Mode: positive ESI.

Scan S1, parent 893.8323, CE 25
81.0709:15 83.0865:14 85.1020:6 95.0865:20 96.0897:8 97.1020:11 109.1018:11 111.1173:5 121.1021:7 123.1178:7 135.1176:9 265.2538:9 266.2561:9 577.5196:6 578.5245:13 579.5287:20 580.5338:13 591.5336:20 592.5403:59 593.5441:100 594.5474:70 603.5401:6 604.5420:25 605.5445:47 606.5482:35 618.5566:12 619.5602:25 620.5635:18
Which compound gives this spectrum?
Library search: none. No confident formula. Low-mass fragments fit 135.1176 C10H15+, 123.1178 C9H15+, 121.1021 C9H13+, 111.1173 C8H15+, 109.1018 C8H13+, 97.1020 C7H13+, 95.0865 C7H11+, 85.1020 C6H13+, 83.0865 C6H11+, 81.0709 C6H9+. RT 17.2 min.

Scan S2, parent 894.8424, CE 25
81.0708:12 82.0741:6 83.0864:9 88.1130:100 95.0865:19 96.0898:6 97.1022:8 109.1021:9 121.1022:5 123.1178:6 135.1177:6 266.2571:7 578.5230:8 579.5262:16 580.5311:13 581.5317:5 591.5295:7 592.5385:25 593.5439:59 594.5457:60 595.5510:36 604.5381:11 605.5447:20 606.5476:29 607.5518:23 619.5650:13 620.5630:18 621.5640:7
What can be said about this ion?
Ion formula C56H110NO6+; adduct and structure open. The selected precursor is its M+2 isotope peak. RT 17.2 min.

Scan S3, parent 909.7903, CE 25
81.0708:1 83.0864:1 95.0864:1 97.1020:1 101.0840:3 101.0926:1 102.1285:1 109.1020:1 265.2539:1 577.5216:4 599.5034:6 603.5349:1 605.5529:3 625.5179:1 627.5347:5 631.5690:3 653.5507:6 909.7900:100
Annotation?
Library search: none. No confident formula. Low-mass fragments fit 109.1020 C8H13+, 102.1285 C6H16N+, 97.1020 C7H13+, 95.0864 C7H11+, 83.0864 C6H11+, 81.0708 C6H9+. RT 17.3 min.

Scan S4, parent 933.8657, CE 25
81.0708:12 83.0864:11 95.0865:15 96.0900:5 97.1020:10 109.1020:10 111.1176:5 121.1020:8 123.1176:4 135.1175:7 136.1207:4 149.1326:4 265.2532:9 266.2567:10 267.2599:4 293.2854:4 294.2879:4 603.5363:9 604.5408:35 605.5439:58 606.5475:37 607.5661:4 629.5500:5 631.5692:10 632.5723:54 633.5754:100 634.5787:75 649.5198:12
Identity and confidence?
Ion formula probably C58H113N2O6+. This ion alone may not settle the call. RT 17.3 min.

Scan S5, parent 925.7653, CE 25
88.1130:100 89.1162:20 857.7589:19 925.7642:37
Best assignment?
Ion formula C57H106KO6+; adduct and structure open. This ion alone may not settle the call. Much of the strong signal is not assigned to this ion. RT 17.3 min.

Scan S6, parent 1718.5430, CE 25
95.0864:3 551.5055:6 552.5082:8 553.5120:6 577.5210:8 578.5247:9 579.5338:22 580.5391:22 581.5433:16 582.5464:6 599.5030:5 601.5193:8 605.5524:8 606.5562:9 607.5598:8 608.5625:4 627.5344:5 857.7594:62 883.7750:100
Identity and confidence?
Ion formula probably C110H205O12+. This ion alone may not settle the call. Much of the strong signal is not assigned to this ion. RT 17.3 min.

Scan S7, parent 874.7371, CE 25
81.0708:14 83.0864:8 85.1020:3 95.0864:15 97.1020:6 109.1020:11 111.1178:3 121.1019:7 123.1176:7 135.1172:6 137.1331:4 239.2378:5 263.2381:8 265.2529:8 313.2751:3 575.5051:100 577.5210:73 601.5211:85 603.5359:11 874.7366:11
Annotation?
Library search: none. No confident formula. Low-mass fragments fit 123.1176 C9H15+, 121.1019 C9H13+, 109.1020 C8H13+, 97.1020 C7H13+, 95.0864 C7H11+, 83.0864 C6H11+, 81.0708 C6H9+. The spectrum may be mixed. RT 17.4 min.

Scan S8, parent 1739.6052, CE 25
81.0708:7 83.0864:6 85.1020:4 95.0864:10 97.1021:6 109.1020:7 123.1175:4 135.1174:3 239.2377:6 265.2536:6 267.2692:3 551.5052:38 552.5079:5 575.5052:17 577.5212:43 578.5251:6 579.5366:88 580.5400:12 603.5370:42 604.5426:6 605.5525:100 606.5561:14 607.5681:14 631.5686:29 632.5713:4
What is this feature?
Ion formula C110H212NO12+; adduct and structure open. This ion alone may not settle the call. Much of the strong signal is not assigned to this ion. RT 17.4 min.

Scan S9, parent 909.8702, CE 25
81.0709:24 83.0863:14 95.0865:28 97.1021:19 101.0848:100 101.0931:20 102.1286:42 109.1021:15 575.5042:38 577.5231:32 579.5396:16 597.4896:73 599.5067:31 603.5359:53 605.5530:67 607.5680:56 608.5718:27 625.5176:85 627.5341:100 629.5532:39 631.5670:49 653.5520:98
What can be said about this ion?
Ion formula C57H114NO6+; adduct and structure open. The selected precursor is its M+1 isotope peak. The spectrum may be mixed. RT 17.4 min.

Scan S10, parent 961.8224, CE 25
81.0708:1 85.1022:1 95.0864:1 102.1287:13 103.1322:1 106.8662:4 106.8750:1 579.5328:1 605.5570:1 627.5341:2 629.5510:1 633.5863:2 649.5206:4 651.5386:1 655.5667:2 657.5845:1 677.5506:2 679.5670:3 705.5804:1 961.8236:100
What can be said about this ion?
Ion formula C61H110NaO6+; adduct and structure open. This ion alone may not settle the call. RT 17.4 min.

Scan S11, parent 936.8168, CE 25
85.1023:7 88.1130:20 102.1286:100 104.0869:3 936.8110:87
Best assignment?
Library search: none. No confident formula. Low-mass fragments fit 102.1286 C6H16N+, 88.1130 C5H14N+, 85.1023 C6H13+. The spectrum may be mixed. RT 17.4 min.

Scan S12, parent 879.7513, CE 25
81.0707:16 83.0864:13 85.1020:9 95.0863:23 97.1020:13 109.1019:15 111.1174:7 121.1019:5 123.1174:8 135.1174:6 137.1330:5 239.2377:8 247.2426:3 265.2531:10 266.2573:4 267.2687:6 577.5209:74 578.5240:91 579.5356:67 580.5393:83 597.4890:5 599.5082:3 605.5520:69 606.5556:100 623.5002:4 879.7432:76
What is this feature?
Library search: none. No confident formula. Low-mass fragments fit 135.1174 C10H15+, 123.1174 C9H15+, 121.1019 C9H13+, 111.1174 C8H15+, 109.1019 C8H13+, 97.1020 C7H13+, 95.0863 C7H11+, 85.1020 C6H13+, 83.0864 C6H11+, 81.0707 C6H9+. The spectrum may be mixed. RT 17.5 min.

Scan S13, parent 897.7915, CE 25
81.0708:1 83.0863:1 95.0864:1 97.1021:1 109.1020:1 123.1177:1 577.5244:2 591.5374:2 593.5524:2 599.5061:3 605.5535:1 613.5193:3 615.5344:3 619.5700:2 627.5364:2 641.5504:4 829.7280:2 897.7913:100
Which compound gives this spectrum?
Ion formula C56H106NaO6+; adduct and structure open. RT 17.5 min.
Fragment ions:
- 81.0708 = C6H9+
- 83.0863 = C6H11+
- 95.0864 = C7H11+
- 97.1021 = C7H13+
- 109.1020 = C8H13+
- 123.1177 = C9H15+
- 577.5244 = C37H69O4+
- 593.5524 = C36H74NaO4+
- 599.5061 = C37H68NaO4+
- 613.5193 = C38H70NaO4+
- 627.5364 = C39H72NaO4+
- 897.7913 = C56H106NaO6+ (precursor)

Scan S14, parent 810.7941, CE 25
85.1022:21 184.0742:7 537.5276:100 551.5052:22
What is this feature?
Ion formula probably C51H104NO5+. RT 17.5 min.
Fragment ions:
- 85.1022 = C6H13+
- 537.5276 = C35H69O3+

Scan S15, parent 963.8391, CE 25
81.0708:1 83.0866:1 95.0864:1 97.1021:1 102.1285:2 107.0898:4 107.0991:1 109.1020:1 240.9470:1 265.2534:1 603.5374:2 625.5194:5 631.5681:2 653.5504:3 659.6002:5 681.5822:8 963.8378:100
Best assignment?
Ion formula probably C61H112NaO6+. RT 17.5 min.
Fragment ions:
- 81.0708 = C6H9+
- 83.0866 = C6H11+
- 95.0864 = C7H11+
- 97.1021 = C7H13+
- 109.1020 = C8H13+
- 265.2534 = C16H34NaO+
- 625.5194 = C39H70NaO4+
- 631.5681 = C39H76NaO4+
- 681.5822 = C43H78NaO4+
- 963.8378 = C61H112NaO6+ (precursor)

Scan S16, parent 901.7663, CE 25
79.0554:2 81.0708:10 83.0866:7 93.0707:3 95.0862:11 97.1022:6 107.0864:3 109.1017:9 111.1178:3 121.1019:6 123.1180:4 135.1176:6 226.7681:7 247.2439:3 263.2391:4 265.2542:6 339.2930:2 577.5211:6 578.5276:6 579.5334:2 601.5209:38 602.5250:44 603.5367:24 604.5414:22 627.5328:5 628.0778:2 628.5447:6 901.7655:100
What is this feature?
Ion formula C55H106KO6+; adduct and structure open. This ion alone may not settle the call. RT 17.6 min.

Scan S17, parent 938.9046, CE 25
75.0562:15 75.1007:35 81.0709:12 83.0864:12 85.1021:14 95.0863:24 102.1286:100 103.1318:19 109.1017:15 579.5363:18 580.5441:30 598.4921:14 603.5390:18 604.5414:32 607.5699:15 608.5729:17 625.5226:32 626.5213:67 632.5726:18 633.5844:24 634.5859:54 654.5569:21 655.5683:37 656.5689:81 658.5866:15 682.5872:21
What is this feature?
Ion formula C59H118NO6+; adduct and structure open. The selected precursor is its M+2 isotope peak. The spectrum may be mixed. RT 17.6 min.

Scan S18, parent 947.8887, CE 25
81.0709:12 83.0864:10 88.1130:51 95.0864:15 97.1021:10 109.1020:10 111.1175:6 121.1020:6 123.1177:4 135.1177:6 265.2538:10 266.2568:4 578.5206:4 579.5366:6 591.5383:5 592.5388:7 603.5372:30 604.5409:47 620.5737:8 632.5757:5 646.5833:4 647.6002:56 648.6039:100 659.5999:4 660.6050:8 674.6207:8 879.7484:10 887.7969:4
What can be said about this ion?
Ion formula C60H116NO6+; adduct and structure open. The selected precursor is its M+1 isotope peak. RT 17.6 min.

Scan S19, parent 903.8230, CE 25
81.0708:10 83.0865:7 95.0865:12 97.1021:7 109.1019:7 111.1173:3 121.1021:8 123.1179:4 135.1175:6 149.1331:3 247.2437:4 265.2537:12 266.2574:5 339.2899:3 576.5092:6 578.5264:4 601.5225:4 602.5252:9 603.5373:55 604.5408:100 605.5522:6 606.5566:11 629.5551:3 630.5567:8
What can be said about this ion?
Ion formula C57H108NO6+; adduct and structure open. The selected precursor is its M+1 isotope peak. RT 17.6 min.

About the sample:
Sample origin: Mus musculus
Acquired on: Thermo Q Exactive Plus Orbitrap
Study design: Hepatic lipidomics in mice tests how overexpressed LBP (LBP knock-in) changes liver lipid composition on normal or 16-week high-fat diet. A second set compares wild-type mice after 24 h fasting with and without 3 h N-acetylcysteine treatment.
This injection: treatment: high-fat diet; material: liver; method: positive mode, reversed phase C18; time: 16 weeks; genotype: LBP overexpression knock-in (LBP KI/KI)
Dataset: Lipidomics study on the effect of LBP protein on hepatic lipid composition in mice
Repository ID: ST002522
